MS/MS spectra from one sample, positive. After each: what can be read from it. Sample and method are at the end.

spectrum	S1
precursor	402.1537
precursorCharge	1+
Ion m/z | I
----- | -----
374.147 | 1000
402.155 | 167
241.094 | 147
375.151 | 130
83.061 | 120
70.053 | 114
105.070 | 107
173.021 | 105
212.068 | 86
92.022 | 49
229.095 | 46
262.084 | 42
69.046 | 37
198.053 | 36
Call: Fragments with one fitting formula: 105.070 C8H9+, 83.061 C4H7N2+. No formula scored well. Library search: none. Elutes at 9.3 min.

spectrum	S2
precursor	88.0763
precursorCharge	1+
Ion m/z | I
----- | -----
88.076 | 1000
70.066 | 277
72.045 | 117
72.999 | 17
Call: Ion C4H10NO+, likely [M+H]+ of C4H9NO; structure open. Elutes at 9.3 min.
Peak formulas, by exact mass: 88.076: precursor; 72.045: C3H6NO+ (loss of CH4); 70.066: C4H8N+ (loss of H2O)

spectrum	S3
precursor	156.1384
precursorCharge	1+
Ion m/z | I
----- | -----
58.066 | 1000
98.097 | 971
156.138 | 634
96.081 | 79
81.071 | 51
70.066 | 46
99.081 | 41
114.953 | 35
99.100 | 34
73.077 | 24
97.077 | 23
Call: [M+H]+ of C9H17NO; best candidate, uncertain: Triacetonamine, CC1(C)CC(=O)CC(C)(C)N1. Elutes at 9.2 min.
Peak formulas, by exact mass: 156.138: precursor; 99.081: C6H11O+ (loss of C3H7N); 98.097: C6H12N+ (loss of C3H6O); 96.081: C6H10N+ (loss of C3H8O); 81.071: C6H9+ (loss of C3H9NO); 70.066: C4H8N+ (loss of C5H10O); 58.066: C3H8N+ (loss of C6H10O)
Candidates for C9H17NO [M+H]+, with the chance of each: Triacetonamine, CC1(C)CC(=O)CC(C)(C)N1, p=66%; something else, p=34%

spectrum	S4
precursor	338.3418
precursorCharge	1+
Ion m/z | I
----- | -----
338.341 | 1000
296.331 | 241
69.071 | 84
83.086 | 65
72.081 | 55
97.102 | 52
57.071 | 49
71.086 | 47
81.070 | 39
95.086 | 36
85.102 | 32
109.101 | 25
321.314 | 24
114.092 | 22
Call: Ion C22H44NO+, likely [M+H]+ of C22H43NO; structure open. Elutes at 9.2 min.
Peak formulas, by exact mass: 338.341: precursor; 114.092: C6H12NO+; 109.101: C8H13+; 97.102: C7H13+; 95.086: C7H11+; 85.102: C6H13+; 83.086: C6H11+; 81.070: C6H9+; 72.081: C4H10N+; 71.086: C5H11+; 69.071: C5H9+; 57.071: C4H9+

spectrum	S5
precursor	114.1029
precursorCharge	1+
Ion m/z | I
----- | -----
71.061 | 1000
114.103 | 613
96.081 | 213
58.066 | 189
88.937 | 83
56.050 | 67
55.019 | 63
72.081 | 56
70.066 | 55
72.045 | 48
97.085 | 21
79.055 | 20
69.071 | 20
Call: Ion C5H12N3+, likely [M+H]+ of C5H11N3; structure open. Elutes at 9.3 min.
Peak formulas, by exact mass: 114.103: precursor; 72.081: C4H10N+ (loss of CH2N2); 71.061: C3H7N2+ (loss of C2H5N); 70.066: C4H8N+ (loss of CH4N2); 58.066: C3H8N+ (loss of C2H4N2); 56.050: C3H6N+ (loss of C2H6N2)

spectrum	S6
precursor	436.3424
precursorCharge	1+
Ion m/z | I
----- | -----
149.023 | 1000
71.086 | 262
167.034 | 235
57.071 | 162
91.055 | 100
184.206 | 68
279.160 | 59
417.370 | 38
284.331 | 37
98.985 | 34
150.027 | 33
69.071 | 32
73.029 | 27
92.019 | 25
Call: Ion C26H46NO4+, likely [M+NH4]+ of C26H42O4; structure open. Elutes at 9.1 min.
Peak formulas, by exact mass: 279.160: C16H23O4+; 184.206: C12H26N+; 167.034: C8H7O4+; 149.023: C8H5O3+; 91.055: C7H7+; 71.086: C5H11+; 57.071: C4H9+
Candidates for C26H42O4 [M+NH4]+, with the chance of each: Dinonyl phthalate, CCCCCCCCCOC(=O)c1ccccc1C(=O)OCCCCCCCCC, p=11%; Octyl decyl phthalate, CCCCCCCCCCOC(=O)c1ccccc1C(=O)OCCCCCCCC, p=5%; 1-O-heptyl 2-O-undecyl benzene-1,2-dicarboxylate, CCCCCCCCCCCOC(=O)c1ccccc1C(=O)OCCCCCCC, p=4%; bis(2-ethylheptyl) benzene-1,2-dicarboxylate, CCCCCC(CC)COC(=O)c1ccccc1C(=O)OCC(CC)CCCCC, p=3%; something else, p=77%

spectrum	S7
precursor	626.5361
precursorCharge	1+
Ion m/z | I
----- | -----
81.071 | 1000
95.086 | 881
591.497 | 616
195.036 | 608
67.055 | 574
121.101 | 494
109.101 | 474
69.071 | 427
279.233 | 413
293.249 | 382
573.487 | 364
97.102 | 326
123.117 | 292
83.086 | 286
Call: Ion C37H72NO6+, likely [M+NH4]+ of C37H68O6; structure open. Elutes at 9.2 min.
Peak formulas, by exact mass: 293.249: C19H33O2+; 279.233: C18H31O2+; 123.117: C9H15+; 121.101: C9H13+; 109.101: C8H13+; 97.102: C7H13+; 95.086: C7H11+; 83.086: C6H11+; 81.071: C6H9+; 69.071: C5H9+; 67.055: C5H7+

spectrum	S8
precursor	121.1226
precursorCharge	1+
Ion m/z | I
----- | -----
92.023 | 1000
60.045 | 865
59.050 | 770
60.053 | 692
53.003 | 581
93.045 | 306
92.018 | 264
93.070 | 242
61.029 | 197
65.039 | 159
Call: No formula scored well. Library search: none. Elutes at 9.2 min.

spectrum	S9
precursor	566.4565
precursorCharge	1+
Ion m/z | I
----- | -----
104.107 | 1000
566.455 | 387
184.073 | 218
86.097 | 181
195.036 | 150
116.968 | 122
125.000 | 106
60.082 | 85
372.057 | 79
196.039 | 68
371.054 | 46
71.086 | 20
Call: Likely the lipid LPC O-22:0 (C30H64NO6P, [M+H]+). Elutes at 9.3 min.
Peak formulas, by exact mass: 566.455: precursor; 184.073: C5H15NO4P+; 125.000: C2H6O4P+; 104.107: C5H14NO+; 86.097: C5H12N+; 60.082: C3H10N+

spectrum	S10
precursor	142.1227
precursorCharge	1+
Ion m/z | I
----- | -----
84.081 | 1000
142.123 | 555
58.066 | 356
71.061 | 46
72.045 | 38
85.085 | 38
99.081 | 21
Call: Ion C8H16NO+, likely [M+H]+ of C8H15NO; structure open. Elutes at 9.3 min.
Peak formulas, by exact mass: 142.123: precursor; 84.081: C5H10N+ (loss of C3H6O); 58.066: C3H8N+ (loss of C5H8O)

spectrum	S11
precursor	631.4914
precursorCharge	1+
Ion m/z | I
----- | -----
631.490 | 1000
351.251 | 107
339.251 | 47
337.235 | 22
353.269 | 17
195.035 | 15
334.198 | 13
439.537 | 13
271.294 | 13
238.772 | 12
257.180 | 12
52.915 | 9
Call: Ion C37H68NaO6+, likely [M+Na]+ of C37H68O6; structure open. This ion alone may not settle the call. Elutes at 9.2 min.
Peak formulas, by exact mass: 631.490: precursor; 353.269: C21H37O4+; 351.251: C19H36NaO4+; 339.251: C18H36NaO4+; 337.235: C18H34NaO4+

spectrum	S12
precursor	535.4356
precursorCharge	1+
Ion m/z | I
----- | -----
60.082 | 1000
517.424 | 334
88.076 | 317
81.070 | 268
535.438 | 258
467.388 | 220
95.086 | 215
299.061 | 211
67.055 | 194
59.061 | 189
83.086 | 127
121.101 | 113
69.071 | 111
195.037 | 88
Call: Fragments with one fitting formula: 121.101 C9H13+, 95.086 C7H11+, 88.076 C4H10NO+, 83.086 C6H11+, 81.070 C6H9+, 69.071 C5H9+. No formula scored well. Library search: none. Elutes at 9.2 min.

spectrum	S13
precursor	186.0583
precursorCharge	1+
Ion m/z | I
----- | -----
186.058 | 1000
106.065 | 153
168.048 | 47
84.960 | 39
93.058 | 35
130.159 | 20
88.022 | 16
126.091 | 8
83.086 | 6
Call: Tentative composition C8H12NO2S+. Elutes at 9.2 min.
Peak formulas, by exact mass: 186.058: precursor; 168.048: C8H10NOS+ (loss of H2O); 126.091: C7H12NO+ (loss of COS); 106.065: C7H8N+ (loss of CH4O2S); 93.058: C6H7N+•; 88.022: C3H6NS+ (loss of C5H6O2); 83.086: C6H11+

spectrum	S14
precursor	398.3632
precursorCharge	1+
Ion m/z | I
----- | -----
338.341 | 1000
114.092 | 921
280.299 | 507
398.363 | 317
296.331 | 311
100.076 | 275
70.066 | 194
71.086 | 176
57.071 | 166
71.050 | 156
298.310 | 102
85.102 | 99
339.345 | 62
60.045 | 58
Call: Ion C24H48NO3+, likely [M+H]+ of C24H47NO3; structure open. Elutes at 9.2 min.
Peak formulas, by exact mass: 398.363: precursor; 296.331: C20H42N+; 114.092: C6H12NO+; 100.076: C5H10NO+; 85.102: C6H13+; 71.086: C5H11+; 71.050: C4H7O+; 70.066: C4H8N+; 60.045: C2H6NO+; 57.071: C4H9+

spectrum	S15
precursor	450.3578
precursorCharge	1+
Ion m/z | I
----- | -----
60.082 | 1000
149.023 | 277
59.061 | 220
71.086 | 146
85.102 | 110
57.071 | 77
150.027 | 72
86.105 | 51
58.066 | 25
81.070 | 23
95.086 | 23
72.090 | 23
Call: Tentative composition C27H48NO4+. This ion alone may not settle the call. Elutes at 9.3 min.
Peak formulas, by exact mass: 149.023: C8H5O3+; 85.102: C6H13+; 71.086: C5H11+; 57.071: C4H9+

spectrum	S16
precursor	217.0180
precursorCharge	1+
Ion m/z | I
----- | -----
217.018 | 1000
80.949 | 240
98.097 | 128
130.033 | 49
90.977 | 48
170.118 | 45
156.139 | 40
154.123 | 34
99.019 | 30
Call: Reads as inorganic or metal-containing ion. A better scan would help confirm this. Elutes at 9.2 min.

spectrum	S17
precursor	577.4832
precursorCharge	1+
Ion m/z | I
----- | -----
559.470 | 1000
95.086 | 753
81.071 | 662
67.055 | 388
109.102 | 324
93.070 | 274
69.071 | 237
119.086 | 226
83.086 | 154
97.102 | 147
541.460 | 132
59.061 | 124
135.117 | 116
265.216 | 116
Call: Tentative composition C36H65O5+. A better scan would help confirm this. Elutes at 9.2 min.
Peak formulas, by exact mass: 265.216: C17H29O2+; 135.117: C10H15+; 119.086: C9H11+; 109.102: C8H13+; 97.102: C7H13+; 95.086: C7H11+; 93.070: C7H9+; 83.086: C6H11+; 81.071: C6H9+; 69.071: C5H9+; 67.055: C5H7+

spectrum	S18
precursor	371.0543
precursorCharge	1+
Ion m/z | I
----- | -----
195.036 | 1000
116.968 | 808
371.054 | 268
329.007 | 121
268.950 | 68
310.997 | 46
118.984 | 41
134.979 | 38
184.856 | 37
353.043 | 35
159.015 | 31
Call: Reads as metal adduct ion. Elutes at 9.1 min.

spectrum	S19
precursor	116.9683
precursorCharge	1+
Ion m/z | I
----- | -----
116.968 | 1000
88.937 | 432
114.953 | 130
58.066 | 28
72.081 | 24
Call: Reads as inorganic or metal-containing ion. Elutes at 9.2 min.

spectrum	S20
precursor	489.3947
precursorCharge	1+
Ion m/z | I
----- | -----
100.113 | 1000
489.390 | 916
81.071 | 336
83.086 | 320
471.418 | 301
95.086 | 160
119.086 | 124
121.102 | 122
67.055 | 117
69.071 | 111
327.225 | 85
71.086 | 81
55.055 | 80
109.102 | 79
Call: Fragments with one fitting formula: 121.102 C9H13+, 119.086 C9H11+, 109.102 C8H13+, 100.113 C6H14N+, 95.086 C7H11+, 83.086 C6H11+, 81.071 C6H9+, 71.086 C5H11+, 69.071 C5H9+, 67.055 C5H7+. No formula scored well. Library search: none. Elutes at 9.1 min.

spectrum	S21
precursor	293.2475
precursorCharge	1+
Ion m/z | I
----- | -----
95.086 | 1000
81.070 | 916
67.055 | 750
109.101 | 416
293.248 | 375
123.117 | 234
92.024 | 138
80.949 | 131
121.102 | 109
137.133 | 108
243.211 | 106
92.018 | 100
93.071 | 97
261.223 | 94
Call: Likely the lipid FA 18:3 methyl ester (C19H32O2, [M+H]+). Elutes at 9.2 min.
Peak formulas, by exact mass: 293.248: precursor; 261.223: C18H29O+ (loss of CH4O); 243.211: C18H27+ (loss of CH6O2); 137.133: C10H17+; 123.117: C9H15+; 121.102: C9H13+; 109.101: C8H13+; 95.086: C7H11+; 93.071: C7H9+; 81.070: C6H9+; 67.055: C5H7+

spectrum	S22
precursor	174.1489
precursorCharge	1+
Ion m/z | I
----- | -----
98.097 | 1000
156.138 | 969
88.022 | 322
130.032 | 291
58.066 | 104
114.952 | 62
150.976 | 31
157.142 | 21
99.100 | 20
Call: Ion formula C9H20NO2+; adduct and structure open. Elutes at 9.2 min.
Peak formulas, by exact mass: 156.138: C9H18NO+ (loss of H2O); 98.097: C6H12N+ (loss of C3H8O2); 58.066: C3H8N+
Candidates for C9H21NO3 [M+H-H2O]+, with the chance of each: Triisopropanolamine, CC(O)CN(CC(C)O)CC(C)O, p=30%; something else, p=70%

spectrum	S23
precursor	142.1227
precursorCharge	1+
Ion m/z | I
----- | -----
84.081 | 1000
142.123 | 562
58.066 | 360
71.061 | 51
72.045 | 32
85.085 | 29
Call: Ion C8H16NO+, likely [M+H]+ of C8H15NO; structure open. Elutes at 9.1 min.
Peak formulas, by exact mass: 142.123: precursor; 84.081: C5H10N+ (loss of C3H6O); 58.066: C3H8N+ (loss of C5H8O)

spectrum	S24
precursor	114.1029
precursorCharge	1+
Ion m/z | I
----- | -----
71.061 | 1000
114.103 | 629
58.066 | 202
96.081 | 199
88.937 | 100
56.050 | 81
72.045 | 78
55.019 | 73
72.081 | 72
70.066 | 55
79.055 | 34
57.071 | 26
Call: Ion C5H12N3+, likely [M+H]+ of C5H11N3; structure open. Elutes at 9.1 min.
Peak formulas, by exact mass: 114.103: precursor; 72.081: C4H10N+ (loss of CH2N2); 71.061: C3H7N2+ (loss of C2H5N); 70.066: C4H8N+ (loss of CH4N2); 58.066: C3H8N+ (loss of C2H4N2); 56.050: C3H6N+ (loss of C2H6N2)

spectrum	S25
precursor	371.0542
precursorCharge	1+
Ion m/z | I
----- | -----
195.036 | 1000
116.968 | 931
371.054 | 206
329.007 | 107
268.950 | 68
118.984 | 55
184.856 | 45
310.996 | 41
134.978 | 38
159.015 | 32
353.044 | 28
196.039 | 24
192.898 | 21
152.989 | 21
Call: Reads as metal adduct ion. Elutes at 9.2 min.

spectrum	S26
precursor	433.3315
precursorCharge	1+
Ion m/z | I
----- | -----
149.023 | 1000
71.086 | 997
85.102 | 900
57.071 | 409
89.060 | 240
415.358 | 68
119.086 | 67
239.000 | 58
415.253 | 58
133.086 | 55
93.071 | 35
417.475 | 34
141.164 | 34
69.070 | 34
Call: Ion C27H45O4+, likely [M+H]+ of C27H44O4; structure open. Class: Benzene and substituted derivatives. Elutes at 9.1 min.
Peak formulas, by exact mass: 149.023: C8H5O3+; 119.086: C9H11+; 85.102: C6H13+; 71.086: C5H11+; 57.071: C4H9+
Candidates for C27H44O4 [M+H]+, with the chance of each: CC(C)CCCCCCCOC(=O)c1ccccc1C(=O)OCCCCCCC(C)C, p=14%; 2-O-decyl 1-O-nonyl benzene-1,2-dicarboxylate, CCCCCCCCCCOC(=O)c1ccccc1C(=O)OCCCCCCCCC, p=9%; something else, p=77%

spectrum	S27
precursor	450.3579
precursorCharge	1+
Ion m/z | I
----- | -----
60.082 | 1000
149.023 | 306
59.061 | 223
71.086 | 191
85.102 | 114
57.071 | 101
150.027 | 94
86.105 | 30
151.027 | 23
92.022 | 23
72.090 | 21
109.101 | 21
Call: Tentative composition C27H48NO4+. This ion alone may not settle the call. Elutes at 9.1 min.
Peak formulas, by exact mass: 149.023: C8H5O3+; 85.102: C6H13+; 71.086: C5H11+; 57.071: C4H9+

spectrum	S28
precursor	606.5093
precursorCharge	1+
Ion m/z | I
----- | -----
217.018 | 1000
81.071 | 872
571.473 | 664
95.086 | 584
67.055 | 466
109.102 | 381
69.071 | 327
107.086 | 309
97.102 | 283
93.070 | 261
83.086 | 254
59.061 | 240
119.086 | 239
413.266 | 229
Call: Tentative composition C37H68NO5+. Elutes at 9.2 min.
Peak formulas, by exact mass: 571.473: C37H63O4+ (loss of H2O + NH3); 119.086: C9H11+; 109.102: C8H13+; 107.086: C8H11+; 97.102: C7H13+; 95.086: C7H11+; 93.070: C7H9+; 83.086: C6H11+; 81.071: C6H9+; 69.071: C5H9+; 67.055: C5H7+

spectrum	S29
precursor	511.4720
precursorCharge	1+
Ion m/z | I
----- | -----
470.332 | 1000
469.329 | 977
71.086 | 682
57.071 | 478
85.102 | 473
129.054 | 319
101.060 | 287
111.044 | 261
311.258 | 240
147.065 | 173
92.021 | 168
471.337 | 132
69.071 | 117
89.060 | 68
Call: Ion formula C32H63O4+; adduct and structure open. Class: Fatty Acyls. Elutes at 9.2 min.
Peak formulas, by exact mass: 147.065: C6H11O4+; 129.054: C6H9O3+; 111.044: C6H7O2+; 101.060: C5H9O2+; 85.102: C6H13+; 71.086: C5H11+; 69.071: C5H9+; 57.071: C4H9+

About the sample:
Species: Homo sapiens
Mass spectrometer: Q-Exactive MS
Study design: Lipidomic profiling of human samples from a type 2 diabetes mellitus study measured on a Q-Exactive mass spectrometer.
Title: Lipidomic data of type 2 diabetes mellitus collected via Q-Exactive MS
